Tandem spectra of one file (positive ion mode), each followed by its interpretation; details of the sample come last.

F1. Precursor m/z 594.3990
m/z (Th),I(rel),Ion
109.1004,3,
112.0743,3,
124.1135,3,
127.0383,3,
147.1180,5,
149.0947,3,
161.1333,8,C12H17+
163.1146,4,
213.1659,3,
253.1921,5,
255.2124,29,C19H27+
256.2133,10,
271.2046,4,
273.2216,8,C19H29O+
287.0547,81,C15H11O6+
288.0584,11,
289.0613,3,
435.2747,19,C25H39O6+
436.2770,9,
547.3666,6,C32H51O7+ (CH5NO lost)
559.3747,3,
574.3728,15,
575.3766,5,
576.3876,92,C33H54NO7+ (H2O lost)
577.3904,38,
578.3944,9,
592.3839,100,
594.3980,97,C33H56NO8+ (precursor)
Call: Tentative composition C33H56NO8+. Likely class: Steroids and steroid derivatives. (p = 0.85). RT 178 s.

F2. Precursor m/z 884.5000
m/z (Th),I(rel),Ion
114.0914,1,C6H12NO+
126.1280,1,C8H16N+
129.0552,2,C6H9O3+
145.1010,1,C11H13+
147.0658,1,C6H11O4+
168.1388,1,C10H18NO+
251.1799,2,C19H23+
267.1740,1,C19H23O+
269.1917,1,C19H25O+
376.2991,1,C27H38N+
392.2938,1,C27H38NO+
394.3086,2,C27H40NO+
395.3140,1,
410.3040,1,C27H40NO2+
411.3094,1,C24H43O5+
412.3191,2,C27H42NO2+
413.3210,1,
428.3163,1,C27H42NO3+
429.3202,1,C24H45O6+
430.3303,1,C27H44NO3+
848.4774,2,C45H70NO14+ (2 H2O lost)
849.4779,1,
864.4729,2,
865.4714,1,
866.4879,1,C45H72NO15+ (H2O lost)
867.4913,1,
882.4838,3,
884.5002,100,C45H74NO16+ (precursor)
Call: C45H74NO16+; most likely C45H73NO16 as [M+H]+. No structure assigned. Likely class: Steroids and steroid derivatives. (p = 0.94). RT 181 s.
Ranked candidates for C45H73NO16 [M+H]+: CC1CCC2(NC1)OC1CC3C4CC=C5CC(OC6OC(CO)C(OC7OC(C)C(O)C(O)C7O)C(O)C6OC6OC(C)C(O)C(O)C6O)CCC5(C)C4CC(O)C3(C)C1C2C (0.12) | CC1CCC2(NC1)OC1CC3C4CC=C5CC(OC6OC(CO)C(O)C(O)C6OC6OC(C)C(OC7OC(C)C(O)C(O)C7O)C(O)C6O)CCC5(C)C4CC(O)C3(C)C1C2C (0.07) | CC1CCC2(NC1)OC1CC3C4CC=C5CC(OC6OC(CO)C(O)C(OC7OC(C)C(O)C(O)C7O)C6OC6OC(C)C(O)C(O)C6O)CCC5(C)C4CC(O)C3(C)C1C2C (in silico) (0.04) | not listed (0.77)

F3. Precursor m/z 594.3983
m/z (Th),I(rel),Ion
127.0361,4,
145.1007,4,
147.1137,6,
149.0963,7,C10H13O+
161.1323,8,C12H17+
163.1105,5,C11H15O+
251.1795,4,
255.2109,41,C19H27+
256.2173,5,
273.2209,7,C19H29O+
287.0543,26,C15H11O6+
288.0581,8,
376.3070,3,
435.2751,24,C25H39O6+
436.2781,7,
556.3629,3,
574.3749,11,
575.3805,4,
576.3873,81,C33H54NO7+ (H2O lost)
577.3883,28,
578.3890,6,
592.3826,100,
594.3973,28,C33H56NO8+ (precursor)
Call: C33H56NO8+; most likely C33H55NO8 as [M+H]+. No structure assigned. (p = 0.89). RT 183 s.
Ranked candidates for C33H55NO8 [M+H]+: CC1CNC2(OC3CC4C5CCC6CC(OC7OC(CO)C(O)C(O)C7O)CCC6(C)C5CCC4(C)C3C2C)C(O)C1 (in silico) (0.18) | not listed (0.82)

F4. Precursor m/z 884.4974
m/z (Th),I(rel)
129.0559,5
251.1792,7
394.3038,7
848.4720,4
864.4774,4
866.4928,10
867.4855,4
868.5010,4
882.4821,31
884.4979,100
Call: Tentative composition C45H74NO16+. RT 186 s.

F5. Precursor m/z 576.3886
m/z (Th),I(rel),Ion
109.1024,3,C8H13+
114.0919,4,C6H12NO+
121.1002,2,C9H13+
124.1144,2,
157.1034,5,
251.1772,3,C19H23+
253.1954,15,C19H25+
254.1997,5,
271.2062,4,C19H27O+
414.3365,2,C27H44NO2+
558.3765,9,C33H52NO6+ (H2O lost)
559.3785,3,
574.3740,8,
576.3896,100,C33H54NO7+ (precursor)
Call: Tentatively 3beta-{O-glucopyranosyloxy}-22alphaN-spirosol-5-ene, CC1CCC2(NC1)OC1CC3C4CC=C5CC(OC6OC(CO)C(O)C(O)C6O)CCC5(C)C4CCC3(C)C1C2C or a related isomer (C33H53NO7, [M+H]+). (p = 0.53). RT 198 s.
Ranked candidates for C33H53NO7 [M+H]+: 3beta-{O-glucopyranosyloxy}-22alphaN-spirosol-5-ene, CC1CCC2(NC1)OC1CC3C4CC=C5CC(OC6OC(CO)C(O)C(O)C6O)CCC5(C)C4CCC3(C)C1C2C (0.53) | not listed (0.47)

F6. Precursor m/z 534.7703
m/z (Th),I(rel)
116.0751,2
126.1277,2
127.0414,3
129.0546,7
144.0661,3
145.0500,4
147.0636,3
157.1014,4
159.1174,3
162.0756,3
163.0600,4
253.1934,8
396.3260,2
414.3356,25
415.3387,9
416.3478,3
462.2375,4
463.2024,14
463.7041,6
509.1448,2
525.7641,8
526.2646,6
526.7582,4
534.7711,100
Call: Low-mass fragments fit 159.1174 C12H15+, 157.1014 C12H13+, 126.1277 C8H16N+. RT 198 s.

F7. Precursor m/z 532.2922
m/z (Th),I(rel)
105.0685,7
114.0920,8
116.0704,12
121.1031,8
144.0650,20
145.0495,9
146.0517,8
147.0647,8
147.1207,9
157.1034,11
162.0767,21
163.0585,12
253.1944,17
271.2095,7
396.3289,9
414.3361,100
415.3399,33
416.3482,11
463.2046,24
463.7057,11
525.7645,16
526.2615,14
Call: Low-mass fragments fit 116.0704 C5H10NO2+, 114.0920 C6H12NO+. RT 199 s.

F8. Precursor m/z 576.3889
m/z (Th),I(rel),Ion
109.0998,2,C8H13+
114.0920,2,C6H12NO+
124.1128,1,C8H14N+
126.1300,1,
131.0844,1,C10H11+
133.1013,1,C10H13+
145.0493,1,C6H9O4+
147.1158,2,
157.1016,5,C12H13+
158.1041,1,
159.1170,1,C12H15+
171.1155,1,C13H15+
173.1345,1,
211.1463,1,C16H19+
213.1606,1,
225.1627,1,C17H21+
251.1749,2,
253.1944,15,C19H25+
254.1976,4,
255.2031,1,
271.2057,3,C19H27O+
414.3401,2,
433.2602,1,C25H37O6+
558.3773,7,C33H52NO6+ (H2O lost)
559.3781,3,
560.3932,1,
574.3723,4,
576.3887,100,C33H54NO7+ (precursor)
Call: Tentatively 3beta-{O-glucopyranosyloxy}-22alphaN-spirosol-5-ene, CC1CCC2(NC1)OC1CC3C4CC=C5CC(OC6OC(CO)C(O)C(O)C6O)CCC5(C)C4CCC3(C)C1C2C or a related isomer (C33H53NO7, [M+H]+). (p = 0.54). RT 200 s.
Ranked candidates for C33H53NO7 [M+H]+: 3beta-{O-glucopyranosyloxy}-22alphaN-spirosol-5-ene, CC1CCC2(NC1)OC1CC3C4CC=C5CC(OC6OC(CO)C(O)C(O)C6O)CCC5(C)C4CCC3(C)C1C2C (0.54) | not listed (0.46)

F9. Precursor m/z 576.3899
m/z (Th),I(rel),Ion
97.0284,1,C5H5O2+
114.0904,2,C6H12NO+
124.1138,1,
126.1288,2,C8H16N+
127.0383,1,C6H7O3+
133.1010,1,C10H13+
145.0486,1,C6H9O4+
145.1030,1,
147.1164,2,
157.1013,2,C12H13+
158.1038,1,
159.1160,1,C12H15+
171.1190,1,
213.1656,1,
251.1819,1,
253.1947,13,C19H25+
254.1980,2,
255.2104,1,C19H27+
271.2053,3,C19H27O+
272.2090,1,
396.3244,1,C27H42NO+
414.3359,1,C27H44NO2+
433.2571,2,C25H37O6+
558.3786,6,C33H52NO6+ (H2O lost)
559.3808,3,
560.3856,1,
574.3712,2,
576.3896,100,C33H54NO7+ (precursor)
Call: Tentative composition C33H54NO7+. (p = 0.69). RT 201 s.
Ranked candidates for C33H53NO7 [M+H]+: 3beta-{O-glucopyranosyloxy}-22alphaN-spirosol-5-ene, CC1CCC2(NC1)OC1CC3C4CC=C5CC(OC6OC(CO)C(O)C(O)C6O)CCC5(C)C4CCC3(C)C1C2C (0.50) | not listed (0.50)

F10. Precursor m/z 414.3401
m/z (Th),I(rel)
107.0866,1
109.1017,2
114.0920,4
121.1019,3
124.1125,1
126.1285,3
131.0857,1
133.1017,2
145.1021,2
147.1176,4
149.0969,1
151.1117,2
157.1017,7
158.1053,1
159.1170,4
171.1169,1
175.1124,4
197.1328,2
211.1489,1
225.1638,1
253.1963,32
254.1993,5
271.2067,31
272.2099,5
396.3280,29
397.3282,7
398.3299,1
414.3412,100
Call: Losses from the precursor: H2O to 396.3280. Low-mass fragments fit 159.1170 C12H15+, 157.1017 C12H13+, 145.1021 C11H13+, 133.1017 C10H13+, 126.1285 C8H16N+, 121.1019 C9H13+, 114.0920 C6H12NO+, 109.1017 C8H13+. Tentative formulas, best first: C24H48NO2S+ (85% of fragment height). RT 203 s.

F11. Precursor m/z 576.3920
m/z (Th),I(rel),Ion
109.1010,1,C8H13+
114.0918,2,C6H12NO+
121.1010,1,C9H13+
124.1130,1,
126.1275,1,C8H16N+
127.0385,1,
133.1010,1,C10H13+
143.0855,1,C11H11+
145.0500,1,
145.1018,1,C11H13+
147.1171,2,
157.1014,4,C12H13+
158.1043,1,
159.1166,2,C12H15+
171.1166,1,C13H15+
197.1327,1,C15H17+
211.1464,1,
253.1958,18,C19H25+
254.1988,3,
271.2069,4,C19H27O+
272.2087,1,
396.3272,1,C27H42NO+
414.3354,1,
433.2595,2,C25H37O6+
558.3794,11,C33H52NO6+ (H2O lost)
559.3809,4,
560.3842,1,
576.3929,100,C33H54NO7+ (precursor)
Call: Tentatively 3beta-{O-glucopyranosyloxy}-22alphaN-spirosol-5-ene, CC1CCC2(NC1)OC1CC3C4CC=C5CC(OC6OC(CO)C(O)C(O)C6O)CCC5(C)C4CCC3(C)C1C2C or a related isomer (C33H53NO7, [M+H]+). (p = 0.51). RT 203 s.
Ranked candidates for C33H53NO7 [M+H]+: 3beta-{O-glucopyranosyloxy}-22alphaN-spirosol-5-ene, CC1CCC2(NC1)OC1CC3C4CC=C5CC(OC6OC(CO)C(O)C(O)C6O)CCC5(C)C4CCC3(C)C1C2C (0.51) | not listed (0.49)

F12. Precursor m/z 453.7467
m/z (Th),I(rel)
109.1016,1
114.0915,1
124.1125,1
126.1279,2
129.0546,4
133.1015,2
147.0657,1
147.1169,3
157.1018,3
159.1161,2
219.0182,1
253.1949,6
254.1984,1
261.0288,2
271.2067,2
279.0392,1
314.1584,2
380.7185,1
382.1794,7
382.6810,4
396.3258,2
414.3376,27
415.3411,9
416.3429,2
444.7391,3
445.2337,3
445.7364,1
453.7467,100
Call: Low-mass fragments fit 157.1018 C12H13+, 133.1015 C10H13+, 126.1279 C8H16N+. RT 203 s.

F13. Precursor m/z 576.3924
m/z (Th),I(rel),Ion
107.0862,1,C8H11+
109.1014,1,C8H13+
114.0916,2,C6H12NO+
121.1008,1,C9H13+
124.1123,1,C8H14N+
126.1284,1,C8H16N+
127.0393,1,C6H7O3+
127.1118,1,
133.1019,1,C10H13+
143.0854,1,
145.1005,1,C11H13+
147.1169,2,
149.1333,1,
157.1018,4,C12H13+
159.1176,1,C12H15+
171.1174,1,C13H15+
197.1331,1,
253.1962,16,C19H25+
254.1997,3,
271.2063,4,C19H27O+
272.2090,1,
396.3272,1,C27H42NO+
414.3369,1,C27H44NO2+
433.2586,1,C25H37O6+
558.3799,10,C33H52NO6+ (H2O lost)
559.3818,4,
560.3839,1,
576.3934,100,C33H54NO7+ (precursor)
Call: Tentatively 3beta-{O-glucopyranosyloxy}-22alphaN-spirosol-5-ene, CC1CCC2(NC1)OC1CC3C4CC=C5CC(OC6OC(CO)C(O)C(O)C6O)CCC5(C)C4CCC3(C)C1C2C or a related isomer (C33H53NO7, [M+H]+). (p = 0.51). RT 204 s.
Ranked candidates for C33H53NO7 [M+H]+: 3beta-{O-glucopyranosyloxy}-22alphaN-spirosol-5-ene, CC1CCC2(NC1)OC1CC3C4CC=C5CC(OC6OC(CO)C(O)C(O)C6O)CCC5(C)C4CCC3(C)C1C2C (0.51) | not listed (0.49)

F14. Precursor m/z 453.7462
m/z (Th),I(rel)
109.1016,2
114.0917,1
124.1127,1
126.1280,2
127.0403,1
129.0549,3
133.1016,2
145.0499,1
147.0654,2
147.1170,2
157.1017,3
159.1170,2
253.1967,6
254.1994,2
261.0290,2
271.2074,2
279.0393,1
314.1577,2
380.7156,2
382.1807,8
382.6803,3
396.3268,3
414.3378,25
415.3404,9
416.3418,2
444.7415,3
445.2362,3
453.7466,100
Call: Low-mass fragments fit 159.1170 C12H15+, 157.1017 C12H13+, 133.1016 C10H13+, 126.1280 C8H16N+, 124.1127 C8H14N+, 109.1016 C8H13+. RT 204 s.

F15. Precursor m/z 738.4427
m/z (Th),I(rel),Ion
109.1007,7,C8H13+
127.1127,5,C8H15O+
145.0516,5,
157.1012,6,C12H13+
171.1169,8,C13H15+
211.1475,5,C16H19+
213.1655,7,
253.1948,27,C19H25+
254.2009,5,
255.2157,5,
271.2059,13,C19H27O+
413.3033,8,C27H41O3+
414.3386,7,C27H44NO2+
415.3370,7,
720.4269,11,C39H62NO11+ (H2O lost)
721.4404,5,
738.4433,100,C39H64NO12+ (precursor)
Call: Tentative composition C39H64NO12+. This scan alone may not settle the call. (p = 0.62). RT 205 s.
Ranked candidates for C39H63NO12 [M+H]+: CC1CCC2(NC1)OC1CC3C4CC=C5CC(OC6OC(CO)C(O)C(OC7OC(CO)C(O)C(O)C7O)C6O)CCC5(C)C4CCC3(C)C1C2C (0.08) | CC1CCC2(NC1)OC1CC3C4CC=C5CC(OC6OC(CO)C(OC7OC(CO)C(O)C(O)C7O)C(O)C6O)CCC5(C)C4CCC3(C)C1C2C (in silico) (0.04) | not listed (0.88)

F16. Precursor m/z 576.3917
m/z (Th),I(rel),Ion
107.0861,1,C8H11+
114.0916,2,C6H12NO+
121.1009,1,C9H13+
124.1127,1,C8H14N+
126.1282,1,C8H16N+
127.0397,1,C6H7O3+
133.1012,1,C10H13+
145.0506,1,C6H9O4+
145.1010,1,C11H13+
147.1175,2,
157.1020,3,C12H13+
159.1174,1,C12H15+
161.1320,1,C12H17+
171.1175,1,C13H15+
173.1331,1,C13H17+
253.1962,13,C19H25+
254.1986,3,
255.2105,1,C19H27+
271.2055,3,C19H27O+
272.2085,1,
396.3268,1,C27H42NO+
414.3404,1,
433.2590,1,C25H37O6+
558.3793,8,C33H52NO6+ (H2O lost)
559.3810,3,
560.3864,1,
576.3923,100,C33H54NO7+ (precursor)
Call: Tentatively 3beta-{O-glucopyranosyloxy}-22alphaN-spirosol-5-ene, CC1CCC2(NC1)OC1CC3C4CC=C5CC(OC6OC(CO)C(O)C(O)C6O)CCC5(C)C4CCC3(C)C1C2C or a related isomer (C33H53NO7, [M+H]+). (p = 0.57). RT 206 s.
Ranked candidates for C33H53NO7 [M+H]+: 3beta-{O-glucopyranosyloxy}-22alphaN-spirosol-5-ene, CC1CCC2(NC1)OC1CC3C4CC=C5CC(OC6OC(CO)C(O)C(O)C6O)CCC5(C)C4CCC3(C)C1C2C (0.57) | not listed (0.43)

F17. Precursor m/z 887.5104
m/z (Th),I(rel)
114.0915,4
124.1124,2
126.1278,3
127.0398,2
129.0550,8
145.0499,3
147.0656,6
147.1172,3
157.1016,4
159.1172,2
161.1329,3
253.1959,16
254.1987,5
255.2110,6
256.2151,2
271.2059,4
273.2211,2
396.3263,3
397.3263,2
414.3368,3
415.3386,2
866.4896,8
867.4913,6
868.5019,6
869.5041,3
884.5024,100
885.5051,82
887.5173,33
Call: Tentative composition C45H76NO16+. The selected precursor is its M+1 isotope peak. RT 206 s.

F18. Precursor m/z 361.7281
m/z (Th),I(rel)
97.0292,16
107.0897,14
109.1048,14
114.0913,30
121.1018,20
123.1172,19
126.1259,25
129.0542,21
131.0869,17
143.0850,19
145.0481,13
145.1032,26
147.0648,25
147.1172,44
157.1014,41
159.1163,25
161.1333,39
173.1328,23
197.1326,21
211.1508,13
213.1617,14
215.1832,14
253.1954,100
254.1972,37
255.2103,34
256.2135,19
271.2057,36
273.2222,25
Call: Low-mass fragments fit 161.1333 C12H17+, 157.1014 C12H13+, 123.1172 C9H15+, 121.1018 C9H13+, 97.0292 C5H5O2+. RT 206 s.

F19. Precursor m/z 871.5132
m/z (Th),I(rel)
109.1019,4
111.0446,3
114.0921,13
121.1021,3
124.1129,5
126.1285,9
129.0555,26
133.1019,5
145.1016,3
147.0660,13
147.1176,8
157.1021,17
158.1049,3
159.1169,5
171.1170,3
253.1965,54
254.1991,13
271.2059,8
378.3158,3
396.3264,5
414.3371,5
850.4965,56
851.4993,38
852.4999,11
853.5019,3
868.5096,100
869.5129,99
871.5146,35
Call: Low-mass fragments fit 159.1169 C12H15+, 157.1021 C12H13+, 133.1019 C10H13+, 126.1285 C8H16N+, 124.1129 C8H14N+, 114.0921 C6H12NO+. RT 207 s.

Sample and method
Organism or sample type: Solanum umbelliferum
Acquired on: maXis
Method: maXis QTOF, C18, positive mode
Material: flower
Title: 3D Nightshade MaXis
Tags: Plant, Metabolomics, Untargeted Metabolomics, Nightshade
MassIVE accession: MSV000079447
